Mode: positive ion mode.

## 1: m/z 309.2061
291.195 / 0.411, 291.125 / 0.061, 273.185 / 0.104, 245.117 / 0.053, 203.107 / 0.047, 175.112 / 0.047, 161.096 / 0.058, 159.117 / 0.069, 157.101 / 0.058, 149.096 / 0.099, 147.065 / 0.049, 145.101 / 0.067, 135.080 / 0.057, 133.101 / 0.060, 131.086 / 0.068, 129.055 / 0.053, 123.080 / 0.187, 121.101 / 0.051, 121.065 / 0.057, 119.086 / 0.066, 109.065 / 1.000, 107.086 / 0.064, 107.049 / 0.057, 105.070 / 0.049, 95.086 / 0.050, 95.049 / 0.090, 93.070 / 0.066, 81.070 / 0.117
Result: [M+H]+ of C18H28O4; a weak lead is 16-B1-PhytoP (LMFA02030004), CCC(O)C=CC1=C(CCCCCCCC(=O)O)C(=O)CC1 or something close to it. Confidence 0.52. RT 5.1 min.
Peak formulas, by exact mass: 291.195: C18H27O3+ loss of H2O; 273.185: C18H25O2+ loss of 2 H2O; 175.112: C12H15O+; 161.096: C11H13O+; 159.117: C12H15+; 157.101: C12H13+; 149.096: C10H13O+; 147.065: C6H11O4+; 145.101: C11H13+; 135.080: C9H11O+; 133.101: C10H13+; 131.086: C10H11+; 123.080: C8H11O+; 121.101: C9H13+; 121.065: C8H9O+; 119.086: C9H11+; 109.065: C7H9O+; 107.086: C8H11+; 107.049: C7H7O+; 105.070: C8H9+; 95.086: C7H11+; 95.049: C6H7O+; 93.070: C7H9+; 81.070: C6H9+

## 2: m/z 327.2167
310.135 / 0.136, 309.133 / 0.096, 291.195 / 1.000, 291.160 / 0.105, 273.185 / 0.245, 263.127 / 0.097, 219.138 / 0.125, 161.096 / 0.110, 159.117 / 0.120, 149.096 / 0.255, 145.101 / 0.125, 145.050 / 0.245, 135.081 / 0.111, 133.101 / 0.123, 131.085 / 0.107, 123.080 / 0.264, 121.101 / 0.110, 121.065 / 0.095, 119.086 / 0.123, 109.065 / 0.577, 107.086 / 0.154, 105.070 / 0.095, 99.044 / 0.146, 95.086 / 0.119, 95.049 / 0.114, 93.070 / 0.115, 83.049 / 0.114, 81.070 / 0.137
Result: C18H31O5+; most likely C18H30O5 as [M+H]+. No structure assigned. Confidence 0.83. RT 5.4 min.
Peak formulas, by exact mass: 291.195: C18H27O3+ loss of 2 H2O; 273.185: C18H25O2+ loss of 3 H2O; 161.096: C11H13O+; 159.117: C12H15+; 149.096: C10H13O+; 145.101: C11H13+; 145.050: C6H9O4+; 135.081: C9H11O+; 133.101: C10H13+; 131.085: C10H11+; 123.080: C8H11O+; 121.101: C9H13+; 121.065: C8H9O+; 119.086: C9H11+; 109.065: C7H9O+; 107.086: C8H11+; 105.070: C8H9+; 99.044: C5H7O2+; 95.086: C7H11+; 95.049: C6H7O+; 93.070: C7H9+; 83.049: C5H7O+; 81.070: C6H9+

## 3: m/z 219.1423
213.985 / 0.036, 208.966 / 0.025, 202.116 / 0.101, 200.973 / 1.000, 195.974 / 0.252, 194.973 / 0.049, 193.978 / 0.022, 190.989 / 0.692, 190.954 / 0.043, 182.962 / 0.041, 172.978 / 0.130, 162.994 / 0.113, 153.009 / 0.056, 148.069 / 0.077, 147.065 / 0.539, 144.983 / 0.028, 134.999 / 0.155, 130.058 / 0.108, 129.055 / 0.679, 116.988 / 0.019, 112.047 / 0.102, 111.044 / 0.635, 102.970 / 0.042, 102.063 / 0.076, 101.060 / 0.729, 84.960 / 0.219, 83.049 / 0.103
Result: The ion is C10H20NO4+. The selected precursor is its M+1 isotope peak. RT 0.6 min.

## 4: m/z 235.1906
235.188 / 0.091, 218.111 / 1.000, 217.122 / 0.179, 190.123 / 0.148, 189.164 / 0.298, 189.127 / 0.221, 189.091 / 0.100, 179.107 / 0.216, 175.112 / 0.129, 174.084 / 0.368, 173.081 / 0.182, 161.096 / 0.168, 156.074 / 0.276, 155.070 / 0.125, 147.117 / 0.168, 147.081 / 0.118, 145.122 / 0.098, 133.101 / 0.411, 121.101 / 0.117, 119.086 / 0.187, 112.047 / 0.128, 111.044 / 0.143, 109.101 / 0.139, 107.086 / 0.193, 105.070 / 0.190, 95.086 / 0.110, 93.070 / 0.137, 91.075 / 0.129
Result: Best ion formula, uncertain: C12H27O4+. This scan alone may not settle the call. Much of the strong signal is not assigned to this ion. RT 4.8 min.

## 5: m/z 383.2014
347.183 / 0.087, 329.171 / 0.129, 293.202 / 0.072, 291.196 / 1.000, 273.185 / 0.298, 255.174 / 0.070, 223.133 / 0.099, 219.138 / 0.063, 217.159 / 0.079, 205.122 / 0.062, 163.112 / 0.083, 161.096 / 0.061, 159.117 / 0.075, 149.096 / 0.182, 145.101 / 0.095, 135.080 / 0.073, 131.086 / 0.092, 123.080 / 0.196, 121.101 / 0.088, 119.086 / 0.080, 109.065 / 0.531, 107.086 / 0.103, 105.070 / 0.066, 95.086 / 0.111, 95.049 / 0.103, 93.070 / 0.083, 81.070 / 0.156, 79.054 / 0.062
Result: Tentative formulas, best first: C24H28FO3+ (96% of fragment height). Neutral losses: 3 H2O to 329.171. Fragments with one fitting formula: 163.112 C11H15O+, 159.117 C12H15+, 149.096 C10H13O+, 145.101 C11H13+, 135.080 C9H11O+, 131.086 C10H11+, 123.080 C8H11O+, 121.101 C9H13+, 119.086 C9H11+, 109.065 C7H9O+, 107.086 C8H11+, 105.070 C8H9+, 95.086 C7H11+, 95.049 C6H7O+, 93.070 C7H9+, 81.070 C6H9+, 79.054 C6H7+. RT 6.3 min.

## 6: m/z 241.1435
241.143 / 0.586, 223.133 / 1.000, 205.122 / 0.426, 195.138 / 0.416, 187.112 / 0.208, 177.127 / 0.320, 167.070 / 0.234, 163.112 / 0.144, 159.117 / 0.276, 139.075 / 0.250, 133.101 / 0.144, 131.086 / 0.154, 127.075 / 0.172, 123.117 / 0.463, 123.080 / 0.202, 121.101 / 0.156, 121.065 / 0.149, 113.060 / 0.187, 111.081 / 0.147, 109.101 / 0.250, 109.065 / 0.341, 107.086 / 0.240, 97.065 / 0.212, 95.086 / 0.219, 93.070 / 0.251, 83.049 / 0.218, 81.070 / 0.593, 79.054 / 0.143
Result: Neutral losses: H2O to 223.133, 2 H2O to 205.122, CH2O2 to 195.138, CH2O2 + H2O to 177.127. Fragments with one fitting formula: 167.070 C9H11O3+, 163.112 C11H15O+, 139.075 C8H11O2+, 133.101 C10H13+, 127.075 C7H11O2+, 123.117 C9H15+, 123.080 C8H11O+, 121.101 C9H13+, 121.065 C8H9O+, 113.060 C6H9O2+, 111.081 C7H11O+, 109.101 C8H13+, 109.065 C7H9O+, 107.086 C8H11+, 97.065 C6H9O+, 95.086 C7H11+, 93.070 C7H9+, 83.049 C5H7O+, 81.070 C6H9+, 79.054 C6H7+. RT 6.0 min.

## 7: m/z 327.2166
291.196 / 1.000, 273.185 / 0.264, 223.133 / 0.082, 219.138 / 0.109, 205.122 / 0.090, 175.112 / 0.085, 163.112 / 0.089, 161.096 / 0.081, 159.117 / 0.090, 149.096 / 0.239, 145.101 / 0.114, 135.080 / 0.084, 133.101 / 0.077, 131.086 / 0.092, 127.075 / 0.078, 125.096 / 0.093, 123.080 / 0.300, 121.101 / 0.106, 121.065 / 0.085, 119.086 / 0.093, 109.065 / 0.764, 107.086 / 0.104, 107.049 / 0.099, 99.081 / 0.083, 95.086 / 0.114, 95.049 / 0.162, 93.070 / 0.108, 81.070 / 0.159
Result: C18H31O5+; most likely C18H30O5 as [M+H]+. No structure assigned. Confidence 0.83. RT 5.0 min.
Peak formulas, by exact mass: 291.196: C18H27O3+ loss of 2 H2O; 273.185: C18H25O2+ loss of 3 H2O; 223.133: C13H19O3+; 175.112: C12H15O+; 163.112: C11H15O+; 161.096: C11H13O+; 159.117: C12H15+; 149.096: C10H13O+; 145.101: C11H13+; 135.080: C9H11O+; 133.101: C10H13+; 131.086: C10H11+; 127.075: C7H11O2+; 125.096: C8H13O+; 123.080: C8H11O+; 121.101: C9H13+; 121.065: C8H9O+; 119.086: C9H11+; 109.065: C7H9O+; 107.086: C8H11+; 107.049: C7H7O+; 99.081: C6H11O+; 95.086: C7H11+; 95.049: C6H7O+; 93.070: C7H9+; 81.070: C6H9+

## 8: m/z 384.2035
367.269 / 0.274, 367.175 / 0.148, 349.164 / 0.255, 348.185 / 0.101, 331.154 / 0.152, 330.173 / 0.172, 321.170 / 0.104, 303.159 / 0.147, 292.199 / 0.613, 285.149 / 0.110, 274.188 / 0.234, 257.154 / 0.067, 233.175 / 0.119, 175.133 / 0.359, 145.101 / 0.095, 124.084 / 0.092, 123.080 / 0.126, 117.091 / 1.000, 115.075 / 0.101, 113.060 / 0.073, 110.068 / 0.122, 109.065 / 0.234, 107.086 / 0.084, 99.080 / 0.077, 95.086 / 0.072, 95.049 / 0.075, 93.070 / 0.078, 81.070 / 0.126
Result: Neutral losses: 3 H2O to 330.173. Fragments with one fitting formula: 145.101 C11H13+, 123.080 C8H11O+, 117.091 C6H13O2+, 115.075 C6H11O2+, 113.060 C6H9O2+, 109.065 C7H9O+, 107.086 C8H11+, 99.080 C6H11O+, 95.086 C7H11+, 95.049 C6H7O+, 93.070 C7H9+, 81.070 C6H9+. RT 6.4 min.

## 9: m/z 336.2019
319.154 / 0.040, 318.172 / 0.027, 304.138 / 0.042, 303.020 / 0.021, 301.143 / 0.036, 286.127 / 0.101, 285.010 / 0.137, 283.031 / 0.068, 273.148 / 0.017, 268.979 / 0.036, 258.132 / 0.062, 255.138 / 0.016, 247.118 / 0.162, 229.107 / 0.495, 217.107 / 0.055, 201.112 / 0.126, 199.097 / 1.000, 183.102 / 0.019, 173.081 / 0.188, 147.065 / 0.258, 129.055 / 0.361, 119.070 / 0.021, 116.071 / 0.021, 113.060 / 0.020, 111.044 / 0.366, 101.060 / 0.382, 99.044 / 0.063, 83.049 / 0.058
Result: C15H30NO7+; most likely C15H26O7 as [M+NH4]+. No structure assigned. Confidence 0.90. RT 6.0 min.
Peak formulas, by exact mass: 247.118: C11H19O6+ loss of C4H11NO; 217.107: C10H17O5+; 201.112: C10H17O4+; 173.081: C8H13O4+; 147.065: C6H11O4+; 111.044: C6H7O2+; 101.060: C5H9O2+; 99.044: C5H7O2+; 83.049: C5H7O+

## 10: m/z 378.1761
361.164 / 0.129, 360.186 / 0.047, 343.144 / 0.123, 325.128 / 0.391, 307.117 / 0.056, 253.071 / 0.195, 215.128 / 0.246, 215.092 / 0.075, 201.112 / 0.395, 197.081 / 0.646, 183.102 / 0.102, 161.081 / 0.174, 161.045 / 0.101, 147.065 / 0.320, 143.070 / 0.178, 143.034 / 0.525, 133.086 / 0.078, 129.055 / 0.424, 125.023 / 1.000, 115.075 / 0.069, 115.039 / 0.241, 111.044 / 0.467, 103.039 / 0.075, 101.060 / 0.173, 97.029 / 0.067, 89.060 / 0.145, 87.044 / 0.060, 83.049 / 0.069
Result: Best ion formula, uncertain: C16H28NO9+. Confidence 0.59. RT 5.8 min.
Peak formulas, by exact mass: 325.128: C16H21O7+ loss of 2 H2O + NH3; 307.117: C16H19O6+ loss of H9NO3; 215.128: C11H19O4+; 215.092: C10H15O5+; 201.112: C10H17O4+; 197.081: C10H13O4+; 183.102: C10H15O3+; 161.081: C7H13O4+; 161.045: C6H9O5+; 147.065: C6H11O4+; 143.070: C7H11O3+; 143.034: C6H7O4+; 133.086: C6H13O3+; 125.023: C6H5O3+; 115.075: C6H11O2+; 115.039: C5H7O3+; 111.044: C6H7O2+; 103.039: C4H7O3+; 101.060: C5H9O2+; 97.029: C5H5O2+; 89.060: C4H9O2+; 87.044: C4H7O2+; 83.049: C5H7O+

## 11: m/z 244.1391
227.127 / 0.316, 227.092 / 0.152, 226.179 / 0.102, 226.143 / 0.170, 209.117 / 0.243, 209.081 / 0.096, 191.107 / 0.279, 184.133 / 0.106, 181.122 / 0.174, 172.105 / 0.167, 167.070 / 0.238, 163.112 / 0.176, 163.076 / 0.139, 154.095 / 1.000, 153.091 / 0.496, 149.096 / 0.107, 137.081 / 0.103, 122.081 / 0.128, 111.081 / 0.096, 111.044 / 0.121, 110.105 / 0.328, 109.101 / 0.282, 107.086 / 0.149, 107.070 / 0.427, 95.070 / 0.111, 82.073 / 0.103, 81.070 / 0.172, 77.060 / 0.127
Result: Fragments with one fitting formula: 137.081 C5H13O4+, 122.081 C4H12NO3+, 107.070 C4H11O3+, 77.060 C3H9O2+. RT 4.7 min.

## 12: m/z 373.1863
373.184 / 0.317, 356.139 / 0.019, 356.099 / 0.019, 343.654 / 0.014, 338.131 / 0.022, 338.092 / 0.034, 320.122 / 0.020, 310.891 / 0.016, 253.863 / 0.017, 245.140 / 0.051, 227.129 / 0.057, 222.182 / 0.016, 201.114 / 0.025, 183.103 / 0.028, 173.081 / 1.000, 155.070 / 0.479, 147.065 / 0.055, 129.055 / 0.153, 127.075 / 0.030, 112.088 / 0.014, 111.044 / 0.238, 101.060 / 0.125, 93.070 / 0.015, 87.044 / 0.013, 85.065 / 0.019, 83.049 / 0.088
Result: C18H29O8+; most likely C18H28O8 as [M+H]+. No structure assigned. Confidence 0.87. RT 0.9 min.
Peak formulas, by exact mass: 373.184: precursor; 227.129: C12H19O4+; 173.081: C8H13O4+; 155.070: C8H11O3+; 147.065: C6H11O4+; 111.044: C6H7O2+; 101.060: C5H9O2+; 83.049: C5H7O+
Ranked candidates for C18H28O8 [M+H]+: 12% O=C1CCCCC(=O)OCCOC(=O)CCCCC(=O)OCCCCO1 (in silico); 3% O=C1CCCCC(=O)OCCCCOC(=O)CCC(=O)OCCCCO1 (in silico); 85% none of these

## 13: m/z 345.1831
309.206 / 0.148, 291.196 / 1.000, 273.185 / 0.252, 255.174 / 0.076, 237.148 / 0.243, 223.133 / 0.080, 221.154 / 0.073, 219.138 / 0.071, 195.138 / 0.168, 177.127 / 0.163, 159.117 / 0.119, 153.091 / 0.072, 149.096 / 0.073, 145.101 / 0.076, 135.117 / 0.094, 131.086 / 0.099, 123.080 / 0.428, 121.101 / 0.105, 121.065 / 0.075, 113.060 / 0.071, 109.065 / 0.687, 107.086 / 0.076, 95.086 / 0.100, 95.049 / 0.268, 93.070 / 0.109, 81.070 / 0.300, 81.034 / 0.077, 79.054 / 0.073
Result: Neutral losses: HCl to 309.206. Fragments with one fitting formula: 159.117 C12H15+, 153.091 C9H13O2+, 149.096 C10H13O+, 145.101 C11H13+, 135.117 C10H15+, 131.086 C10H11+, 123.080 C8H11O+, 121.101 C9H13+, 121.065 C8H9O+, 113.060 C6H9O2+, 109.065 C7H9O+, 107.086 C8H11+, 95.086 C7H11+, 95.049 C6H7O+, 93.070 C7H9+, 81.070 C6H9+, 81.034 C5H5O+, 79.054 C6H7+. RT 6.4 min.

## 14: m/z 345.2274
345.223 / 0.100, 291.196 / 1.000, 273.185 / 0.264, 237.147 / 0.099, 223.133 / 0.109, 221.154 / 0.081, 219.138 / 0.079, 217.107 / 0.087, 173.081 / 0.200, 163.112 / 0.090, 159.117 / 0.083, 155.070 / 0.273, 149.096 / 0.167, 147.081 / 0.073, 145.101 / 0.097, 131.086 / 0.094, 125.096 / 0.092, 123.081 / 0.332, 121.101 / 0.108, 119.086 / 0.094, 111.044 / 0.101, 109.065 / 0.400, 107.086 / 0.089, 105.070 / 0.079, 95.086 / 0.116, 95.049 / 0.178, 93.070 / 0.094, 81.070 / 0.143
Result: [M+H]+ of C18H32O6; a weak lead is delta14-9-PhytoF, CCC(O)C=CC(O)C1CC(O)C(CCCCCCCC(=O)O)O1 or something close to it. Confidence 0.50. RT 4.7 min.
Peak formulas, by exact mass: 345.223: precursor; 291.196: C18H27O3+ loss of 3 H2O; 273.185: C18H25O2+ loss of H8O4; 217.107: C10H17O5+; 173.081: C8H13O4+; 163.112: C11H15O+; 159.117: C12H15+; 155.070: C8H11O3+; 149.096: C10H13O+; 147.081: C10H11O+; 145.101: C11H13+; 131.086: C10H11+; 125.096: C8H13O+; 123.081: C8H11O+; 121.101: C9H13+; 119.086: C9H11+; 111.044: C6H7O2+; 109.065: C7H9O+; 107.086: C8H11+; 105.070: C8H9+; 95.086: C7H11+; 95.049: C6H7O+; 93.070: C7H9+; 81.070: C6H9+
Ranked candidates for C18H32O6 [M+H]+: 8% delta14-9-PhytoF, CCC(O)C=CC(O)C1CC(O)C(CCCCCCCC(=O)O)O1; 5% FA 18:2+4O, CCC(O)C1CC(O)C(C=CC(O)CCCCCCCC(=O)O)O1; 4% delta14-10-PhytoF, CCC(O)C=CC1OC(C(O)CCCCCCCC(=O)O)CC1O; 83% none of these

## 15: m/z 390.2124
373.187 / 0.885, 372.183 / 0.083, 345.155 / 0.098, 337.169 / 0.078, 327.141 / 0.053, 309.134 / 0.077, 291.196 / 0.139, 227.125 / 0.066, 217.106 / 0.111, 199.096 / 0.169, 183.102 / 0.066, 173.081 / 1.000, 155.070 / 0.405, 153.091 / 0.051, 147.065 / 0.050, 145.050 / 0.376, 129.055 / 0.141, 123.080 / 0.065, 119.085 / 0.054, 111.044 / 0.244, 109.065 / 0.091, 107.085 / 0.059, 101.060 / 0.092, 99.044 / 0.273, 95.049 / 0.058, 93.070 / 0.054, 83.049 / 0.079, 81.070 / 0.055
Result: C18H32NO8+; most likely C18H28O8 as [M+NH4]+. No structure assigned. Confidence 0.85. RT 6.4 min.
Peak formulas, by exact mass: 345.155: C16H25O8+ loss of C2H7N; 309.134: C16H21O6+ loss of C2H11NO2; 199.096: C10H15O4+; 183.102: C10H15O3+; 173.081: C8H13O4+; 155.070: C8H11O3+; 153.091: C9H13O2+; 147.065: C6H11O4+; 145.050: C6H9O4+; 123.080: C8H11O+; 119.085: C9H11+; 111.044: C6H7O2+; 109.065: C7H9O+; 107.085: C8H11+; 101.060: C5H9O2+; 99.044: C5H7O2+; 95.049: C6H7O+; 93.070: C7H9+; 83.049: C5H7O+; 81.070: C6H9+

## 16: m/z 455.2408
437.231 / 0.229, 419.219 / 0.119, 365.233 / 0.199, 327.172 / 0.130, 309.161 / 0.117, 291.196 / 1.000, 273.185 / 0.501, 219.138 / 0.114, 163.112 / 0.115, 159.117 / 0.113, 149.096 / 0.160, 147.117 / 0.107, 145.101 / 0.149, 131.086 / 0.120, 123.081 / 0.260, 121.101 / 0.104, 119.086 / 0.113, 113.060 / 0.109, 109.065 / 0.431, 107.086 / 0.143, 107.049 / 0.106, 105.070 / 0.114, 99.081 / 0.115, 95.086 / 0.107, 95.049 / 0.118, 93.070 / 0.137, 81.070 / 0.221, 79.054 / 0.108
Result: Tentative formulas, best first: C20H40O9P+ (90% of fragment height); C25H36NaO6+ (95% of fragment height). Top candidate: [M+H]+ of C20H39O9P. Under C20H40O9P+: fragment formulas: 419.219 C20H36O7P+, 327.172 C17H28O4P+, 309.161 C17H26O3P+, 291.196 C18H27O3+, 273.185 C18H25O2+, 219.138 C14H19O2+, 163.112 C11H15O+, 159.117 C12H15+, 149.096 C10H13O+, 147.117 C11H15+, 145.101 C11H13+, 131.086 C10H11+, 123.081 C8H11O+, 121.101 C9H13+, 119.086 C9H11+, 113.060 C6H9O2+, 109.065 C7H9O+, 107.086 C8H11+, 107.049 C7H7O+, 105.070 C8H9+, 99.081 C6H11O+, 95.086 C7H11+, 95.049 C6H7O+, 93.070 C7H9+, 81.070 C6H9+, 79.054 C6H7+. Neutral losses: H2O to 437.231, 2 H2O to 419.219. RT 6.3 min.

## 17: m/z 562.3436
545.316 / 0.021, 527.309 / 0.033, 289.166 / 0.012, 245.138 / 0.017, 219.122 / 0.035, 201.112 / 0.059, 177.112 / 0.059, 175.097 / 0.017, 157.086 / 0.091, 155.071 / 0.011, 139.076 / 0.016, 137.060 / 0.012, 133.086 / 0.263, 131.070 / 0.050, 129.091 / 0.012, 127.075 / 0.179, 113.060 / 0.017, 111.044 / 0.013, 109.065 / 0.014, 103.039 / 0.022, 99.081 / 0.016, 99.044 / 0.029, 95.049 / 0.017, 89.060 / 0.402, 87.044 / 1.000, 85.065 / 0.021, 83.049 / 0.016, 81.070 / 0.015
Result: C24H52NO13+; most likely C24H48O13 as [M+NH4]+. No structure assigned. Confidence 0.87. RT 5.2 min.
Peak formulas, by exact mass: 201.112: C10H17O4+; 177.112: C8H17O4+; 157.086: C8H13O3+; 133.086: C6H13O3+; 131.070: C6H11O3+; 127.075: C7H11O2+; 89.060: C4H9O2+; 87.044: C4H7O2+

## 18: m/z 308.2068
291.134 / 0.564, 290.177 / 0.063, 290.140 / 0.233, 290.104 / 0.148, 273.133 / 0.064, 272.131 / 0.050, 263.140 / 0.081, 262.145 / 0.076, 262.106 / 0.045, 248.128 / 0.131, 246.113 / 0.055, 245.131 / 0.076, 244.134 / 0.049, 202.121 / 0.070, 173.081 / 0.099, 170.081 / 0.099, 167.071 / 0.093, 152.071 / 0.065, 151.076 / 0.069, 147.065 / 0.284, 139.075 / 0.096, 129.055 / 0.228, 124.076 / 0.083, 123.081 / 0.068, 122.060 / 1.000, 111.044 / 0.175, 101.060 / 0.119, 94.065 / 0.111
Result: The ion is C14H30NO6+. Likely class: Fatty Acyls. This scan alone may not settle the call. Confidence 0.94. RT 4.5 min.
Peak formulas, by exact mass: 167.071: C9H11O3+; 152.071: C8H10NO2+; 151.076: C9H11O2+; 147.065: C6H11O4+; 139.075: C8H11O2+; 123.081: C8H11O+; 111.044: C6H7O2+; 101.060: C5H9O2+

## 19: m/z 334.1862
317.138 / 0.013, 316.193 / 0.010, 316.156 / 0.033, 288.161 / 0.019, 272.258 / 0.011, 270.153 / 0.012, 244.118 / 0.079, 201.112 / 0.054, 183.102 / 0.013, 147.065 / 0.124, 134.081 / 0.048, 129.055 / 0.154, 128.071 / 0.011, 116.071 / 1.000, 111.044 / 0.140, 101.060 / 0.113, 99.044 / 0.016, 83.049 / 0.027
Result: C15H28NO7+; most likely C15H27NO7 as [M+H]+. No structure assigned. Confidence 0.85. RT 6.0 min.
Peak formulas, by exact mass: 244.118: C11H18NO5+ loss of C4H10O2; 201.112: C10H17O4+; 147.065: C6H11O4+; 134.081: C5H12NO3+; 116.071: C5H10NO2+; 111.044: C6H7O2+; 101.060: C5H9O2+

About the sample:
Source given for the study: environmental samples
Instrument: Q Exactive
Study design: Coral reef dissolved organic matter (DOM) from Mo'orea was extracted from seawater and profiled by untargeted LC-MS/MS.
Material: seawater DOM (PPL extract)
Setting: coral reef, Mo'orea
Method: Q Exactive LC-MS/MS, PPL extract
Study: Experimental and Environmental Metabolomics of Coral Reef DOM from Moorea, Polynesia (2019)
